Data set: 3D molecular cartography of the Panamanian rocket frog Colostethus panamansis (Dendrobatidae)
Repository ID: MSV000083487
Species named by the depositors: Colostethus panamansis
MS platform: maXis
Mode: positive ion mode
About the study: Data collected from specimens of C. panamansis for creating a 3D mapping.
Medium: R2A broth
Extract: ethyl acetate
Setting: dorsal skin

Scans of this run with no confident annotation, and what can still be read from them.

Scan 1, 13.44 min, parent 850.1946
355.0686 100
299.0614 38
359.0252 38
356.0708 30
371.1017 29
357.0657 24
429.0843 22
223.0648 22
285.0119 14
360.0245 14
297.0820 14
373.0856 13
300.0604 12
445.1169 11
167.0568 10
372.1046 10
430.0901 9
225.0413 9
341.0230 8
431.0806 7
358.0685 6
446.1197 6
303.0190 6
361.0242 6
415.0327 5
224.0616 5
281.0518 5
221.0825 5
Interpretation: Reads as siloxane background ion. Estimated probability 0.95.

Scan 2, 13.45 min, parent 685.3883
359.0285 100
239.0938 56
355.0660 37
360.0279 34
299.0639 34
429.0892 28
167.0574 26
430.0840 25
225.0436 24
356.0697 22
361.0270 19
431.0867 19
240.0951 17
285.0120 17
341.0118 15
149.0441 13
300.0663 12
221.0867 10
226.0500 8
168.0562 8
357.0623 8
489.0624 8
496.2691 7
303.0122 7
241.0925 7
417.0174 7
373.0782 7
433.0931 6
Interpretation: Reads as siloxane background ion. Estimated probability 0.95.

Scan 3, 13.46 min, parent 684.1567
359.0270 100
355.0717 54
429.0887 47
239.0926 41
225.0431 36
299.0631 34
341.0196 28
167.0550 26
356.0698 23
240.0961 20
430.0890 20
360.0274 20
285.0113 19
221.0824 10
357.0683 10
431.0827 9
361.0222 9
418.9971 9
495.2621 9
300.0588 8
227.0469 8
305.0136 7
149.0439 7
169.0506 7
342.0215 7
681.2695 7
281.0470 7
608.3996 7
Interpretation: Reads as siloxane background ion. Estimated probability 0.95.

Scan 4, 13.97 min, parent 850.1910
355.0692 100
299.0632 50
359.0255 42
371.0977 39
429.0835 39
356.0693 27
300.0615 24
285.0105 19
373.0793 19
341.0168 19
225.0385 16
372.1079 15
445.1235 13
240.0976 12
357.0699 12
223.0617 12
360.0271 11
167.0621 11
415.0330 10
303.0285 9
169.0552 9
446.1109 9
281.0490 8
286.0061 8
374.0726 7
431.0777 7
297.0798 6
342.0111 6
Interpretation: Reads as siloxane background ion. This scan alone may not settle the call. Estimated probability 0.93.

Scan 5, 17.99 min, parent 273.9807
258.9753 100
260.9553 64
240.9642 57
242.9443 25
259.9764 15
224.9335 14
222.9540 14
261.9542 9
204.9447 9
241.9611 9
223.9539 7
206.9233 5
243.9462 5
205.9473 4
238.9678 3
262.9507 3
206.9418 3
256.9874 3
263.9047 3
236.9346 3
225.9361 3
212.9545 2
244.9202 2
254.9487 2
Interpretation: Reads as inorganic or metal-containing ion. Estimated probability 0.80.

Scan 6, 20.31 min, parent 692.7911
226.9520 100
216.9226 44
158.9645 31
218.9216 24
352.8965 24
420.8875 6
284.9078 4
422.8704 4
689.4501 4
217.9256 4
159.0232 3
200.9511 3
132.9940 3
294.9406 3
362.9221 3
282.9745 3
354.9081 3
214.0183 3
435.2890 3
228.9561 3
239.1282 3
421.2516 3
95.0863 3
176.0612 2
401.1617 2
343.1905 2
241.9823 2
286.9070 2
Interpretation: Reads as inorganic or metal-containing ion. Estimated probability 0.80.

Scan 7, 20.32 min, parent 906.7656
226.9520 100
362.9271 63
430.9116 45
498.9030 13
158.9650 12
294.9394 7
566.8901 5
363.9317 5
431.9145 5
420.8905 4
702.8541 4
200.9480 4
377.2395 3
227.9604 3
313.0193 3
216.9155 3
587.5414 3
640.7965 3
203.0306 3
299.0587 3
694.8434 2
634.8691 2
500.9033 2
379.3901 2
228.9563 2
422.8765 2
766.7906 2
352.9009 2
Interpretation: Probably not a sample metabolite as such: salt cluster ion, C12H11O22ClF3Na10K2+. Estimated probability 0.65.

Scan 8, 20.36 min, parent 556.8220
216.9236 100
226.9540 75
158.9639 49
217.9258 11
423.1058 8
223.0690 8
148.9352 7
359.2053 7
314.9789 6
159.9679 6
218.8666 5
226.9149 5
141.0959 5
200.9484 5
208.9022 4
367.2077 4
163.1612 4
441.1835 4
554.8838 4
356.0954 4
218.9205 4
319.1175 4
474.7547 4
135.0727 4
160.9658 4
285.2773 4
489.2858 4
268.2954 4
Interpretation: Reads as inorganic or metal-containing ion. This scan alone may not settle the call. Estimated probability 0.59.
